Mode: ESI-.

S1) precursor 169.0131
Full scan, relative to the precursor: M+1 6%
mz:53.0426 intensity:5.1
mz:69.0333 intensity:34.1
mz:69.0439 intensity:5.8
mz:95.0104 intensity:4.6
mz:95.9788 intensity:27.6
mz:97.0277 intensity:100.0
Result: Likely formula C7H6O5 ([M-H]-, ion C7H5O5-). A better scan would help confirm this. Confidence 0.88. Eluted at 0.5 min. CE 30.
Peaks: 69.0333: C4H5O- | 97.0277: C5H5O2-

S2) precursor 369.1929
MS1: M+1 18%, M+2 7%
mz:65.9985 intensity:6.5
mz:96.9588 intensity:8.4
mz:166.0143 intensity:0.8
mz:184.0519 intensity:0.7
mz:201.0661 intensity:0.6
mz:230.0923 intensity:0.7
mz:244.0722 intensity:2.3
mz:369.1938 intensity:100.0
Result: Best ion formula, uncertain: C16H33O7S-. Another ion of the same compound would help confirm this. Eluted at 0.5 min. CE 30.

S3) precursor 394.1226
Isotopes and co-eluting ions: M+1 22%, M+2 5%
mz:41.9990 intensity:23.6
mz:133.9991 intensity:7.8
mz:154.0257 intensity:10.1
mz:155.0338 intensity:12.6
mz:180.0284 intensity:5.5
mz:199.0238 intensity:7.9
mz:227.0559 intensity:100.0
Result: Candidate ion formulas, none certain: C17H20N3O8-, score 0.27. Eluted at 0.5 min. CE 30.

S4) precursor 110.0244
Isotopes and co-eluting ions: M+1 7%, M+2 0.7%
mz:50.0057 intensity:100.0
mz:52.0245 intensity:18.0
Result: Best ion formula, uncertain: C5H4NO2-. Much of the strong signal is not assigned to this ion. Eluted at 0.5 min. CE 30.

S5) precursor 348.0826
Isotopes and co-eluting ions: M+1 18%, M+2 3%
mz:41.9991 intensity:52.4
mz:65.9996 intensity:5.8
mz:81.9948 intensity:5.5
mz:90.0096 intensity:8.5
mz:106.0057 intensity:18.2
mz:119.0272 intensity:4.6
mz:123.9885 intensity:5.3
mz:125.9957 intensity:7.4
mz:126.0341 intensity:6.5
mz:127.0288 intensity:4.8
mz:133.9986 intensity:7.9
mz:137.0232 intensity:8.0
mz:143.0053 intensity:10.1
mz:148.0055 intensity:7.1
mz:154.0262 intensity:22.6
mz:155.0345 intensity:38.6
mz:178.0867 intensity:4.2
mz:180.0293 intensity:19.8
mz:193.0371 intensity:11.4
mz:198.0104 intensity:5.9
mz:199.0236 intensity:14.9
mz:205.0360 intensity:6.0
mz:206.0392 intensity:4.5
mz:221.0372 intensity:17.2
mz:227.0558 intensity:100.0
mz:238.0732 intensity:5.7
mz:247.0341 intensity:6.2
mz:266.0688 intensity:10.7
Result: Candidate ion formulas, none certain: C15H14N3O7-, score 0.66. The first would be C15H15N3O7 as [M-H]-. If C15H14N3O7-: main product ions: 247.0341 C11H7N2O5-, 238.0732 C11H12NO5-, 227.0558 C10H11O6-, 206.0392 C5H8N3O6-, 205.0360 C7H9O7-, 199.0236 C8H7O6-, 180.0293 C8H6NO4-, 155.0345 C7H7O4-, 154.0262 C5H4N3O3-, 137.0232 C7H5O3-, 123.9885 CH2NO6-, 90.0096 C4N3-, 81.9948 C3NO2-, 65.9996 C3NO-, 41.9991 CNO-. Eluted at 0.5 min. CE 30.

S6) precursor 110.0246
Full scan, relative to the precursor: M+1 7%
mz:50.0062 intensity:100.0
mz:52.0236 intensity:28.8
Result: Best ion formula, uncertain: C5H4NO2-. Much of the strong signal is not assigned to this ion. Eluted at 0.5 min. CE 30.

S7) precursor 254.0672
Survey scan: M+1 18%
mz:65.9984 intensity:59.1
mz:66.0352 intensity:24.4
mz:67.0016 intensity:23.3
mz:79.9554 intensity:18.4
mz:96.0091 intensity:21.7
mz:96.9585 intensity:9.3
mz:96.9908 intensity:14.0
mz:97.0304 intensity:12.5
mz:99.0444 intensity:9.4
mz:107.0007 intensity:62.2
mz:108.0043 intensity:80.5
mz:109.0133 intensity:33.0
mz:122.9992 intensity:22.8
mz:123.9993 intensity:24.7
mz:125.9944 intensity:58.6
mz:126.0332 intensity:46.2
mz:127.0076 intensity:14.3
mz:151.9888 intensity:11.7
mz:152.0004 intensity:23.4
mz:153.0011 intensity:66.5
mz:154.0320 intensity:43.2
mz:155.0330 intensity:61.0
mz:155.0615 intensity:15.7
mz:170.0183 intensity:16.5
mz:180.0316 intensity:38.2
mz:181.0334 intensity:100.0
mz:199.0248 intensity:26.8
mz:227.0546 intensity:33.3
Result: Best ion formula, uncertain: C11H12NO6-. A better scan would help confirm this. Confidence 0.78. Eluted at 0.5 min. CE 30.
Peaks: 65.9984: C3NO- | 66.0352: C4H4N- | 96.0091: C4H2NO2- | 97.0304: C5H5O2- | 99.0444: C5H7O2- | 109.0133: C2H5O5- | 155.0330: C7H7O4- | 180.0316: C8H6NO4- | 199.0248: C8H7O6- | 227.0546: C10H11O6-

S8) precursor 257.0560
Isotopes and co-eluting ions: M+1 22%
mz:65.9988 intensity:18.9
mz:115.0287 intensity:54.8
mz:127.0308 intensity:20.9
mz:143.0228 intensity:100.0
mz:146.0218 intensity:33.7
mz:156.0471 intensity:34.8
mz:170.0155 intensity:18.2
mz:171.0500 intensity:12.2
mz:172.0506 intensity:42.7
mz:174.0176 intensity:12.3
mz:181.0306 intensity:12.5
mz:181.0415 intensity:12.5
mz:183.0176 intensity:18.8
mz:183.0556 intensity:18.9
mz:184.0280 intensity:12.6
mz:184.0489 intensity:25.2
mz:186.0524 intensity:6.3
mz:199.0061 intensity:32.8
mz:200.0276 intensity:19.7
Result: Best ion formula, uncertain: C13H9N2O4-. A better scan would help confirm this. Confidence 0.83. Eluted at 0.5 min. CE 30.
Peaks: 65.9988: C3NO- | 156.0471: C10H6NO- | 183.0556: C11H7N2O-

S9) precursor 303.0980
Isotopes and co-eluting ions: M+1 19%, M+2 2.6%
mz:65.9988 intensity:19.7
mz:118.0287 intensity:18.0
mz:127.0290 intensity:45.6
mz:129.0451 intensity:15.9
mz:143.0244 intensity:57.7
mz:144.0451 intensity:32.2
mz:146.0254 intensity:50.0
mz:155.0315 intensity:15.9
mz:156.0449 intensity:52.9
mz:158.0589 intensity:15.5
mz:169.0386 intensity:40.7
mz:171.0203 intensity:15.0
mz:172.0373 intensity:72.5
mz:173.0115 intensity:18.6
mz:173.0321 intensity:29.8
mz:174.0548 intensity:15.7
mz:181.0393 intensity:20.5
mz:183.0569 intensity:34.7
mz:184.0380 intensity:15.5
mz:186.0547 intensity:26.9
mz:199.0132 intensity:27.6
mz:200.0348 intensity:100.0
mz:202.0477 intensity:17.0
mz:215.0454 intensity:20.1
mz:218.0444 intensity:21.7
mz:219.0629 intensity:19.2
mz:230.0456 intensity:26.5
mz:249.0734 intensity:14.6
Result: Likely formula C15H16N2O5 ([M-H]-, ion C15H15N2O5-). Confidence 0.82. Eluted at 0.5 min. CE 30.
Peaks: 65.9988: C3NO- | 118.0287: C7H4NO- | 129.0451: C8H5N2- | 144.0451: C9H6NO- | 156.0449: C10H6NO- | 174.0548: C10H8NO2- | 183.0569: C11H7N2O- | 186.0547: C11H8NO2- | 200.0348: C11H6NO3- | 215.0454: C11H7N2O3- | 218.0444: C11H8NO4- | 230.0456: C12H8NO4-

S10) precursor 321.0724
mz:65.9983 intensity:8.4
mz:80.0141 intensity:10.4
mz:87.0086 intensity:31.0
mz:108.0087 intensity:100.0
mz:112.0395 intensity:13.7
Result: Fragments with one fitting formula: 87.0086 C3H3O3-. Candidate ion formulas, none certain: C14H13N2O7-, score 0.42. Eluted at 0.5 min. CE 30.

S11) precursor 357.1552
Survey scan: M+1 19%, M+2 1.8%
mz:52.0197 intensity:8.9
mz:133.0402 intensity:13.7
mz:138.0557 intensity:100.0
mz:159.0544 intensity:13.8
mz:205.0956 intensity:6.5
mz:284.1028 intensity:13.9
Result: Fragments with one fitting formula: 52.0197 C3H2N-. Candidate ion formulas, none certain: C18H21N4O4-, score 0.46. Eluted at 0.5 min. CE 30.

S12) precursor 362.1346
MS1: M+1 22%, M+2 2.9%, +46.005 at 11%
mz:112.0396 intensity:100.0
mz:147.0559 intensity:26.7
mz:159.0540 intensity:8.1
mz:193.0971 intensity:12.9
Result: Best ion formula, uncertain: C17H20N3O6-. Another ion of the same compound would help confirm this. Confidence 0.68. Eluted at 0.5 min. CE 30.
Peaks: 112.0396: C5H6NO2- | 147.0559: C8H7N2O- | 193.0971: C10H13N2O2-

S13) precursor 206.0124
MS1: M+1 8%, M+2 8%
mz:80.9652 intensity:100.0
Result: Likely formula C6H9NO5S ([M-H]-, ion C6H8NO5S-). Confidence 0.98. Eluted at 0.5 min. CE 30.
Peaks: 80.9652: HO3S-
Chance of each structure for C6H9NO5S [M-H]-: 1-ethyl-2,5-dioxopyrrolidine-3-sulfonic acid, CCN1C(=O)CC(S(=O)(=O)O)C1=O, p=0.15 | none of these, p=0.85

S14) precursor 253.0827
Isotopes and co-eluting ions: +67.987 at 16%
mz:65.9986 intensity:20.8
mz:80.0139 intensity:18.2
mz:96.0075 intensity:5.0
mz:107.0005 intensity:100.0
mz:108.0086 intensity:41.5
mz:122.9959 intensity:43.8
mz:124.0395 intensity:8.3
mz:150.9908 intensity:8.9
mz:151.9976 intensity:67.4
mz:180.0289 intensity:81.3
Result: Best ion formula, uncertain: C11H13N2O5-. Another ion of the same compound would help confirm this. Confidence 0.74. Eluted at 0.5 min. CE 30.
Peaks: 65.9986: C3NO- | 80.0139: C4H2NO- | 96.0075: C4H2NO2- | 124.0395: C6H6NO2- | 180.0289: C8H6NO4-

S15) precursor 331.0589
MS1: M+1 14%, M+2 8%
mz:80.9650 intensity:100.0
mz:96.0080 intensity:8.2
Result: Best ion formula, uncertain: C12H15N2O7S-. Confidence 0.68. Eluted at 0.5 min. CE 30.
Peaks: 80.9650: HO3S- | 96.0080: C4H2NO2-

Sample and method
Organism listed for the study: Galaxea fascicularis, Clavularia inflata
Acquired on: ABI Sciex 6600 TripleTOF
Preparation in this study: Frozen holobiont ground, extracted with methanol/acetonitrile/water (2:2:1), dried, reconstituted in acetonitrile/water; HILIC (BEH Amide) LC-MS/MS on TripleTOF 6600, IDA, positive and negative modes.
Material: whole coral holobiont
Time: 72 h
Method: HILIC, negative mode
Treatment: control (27 °C)
Run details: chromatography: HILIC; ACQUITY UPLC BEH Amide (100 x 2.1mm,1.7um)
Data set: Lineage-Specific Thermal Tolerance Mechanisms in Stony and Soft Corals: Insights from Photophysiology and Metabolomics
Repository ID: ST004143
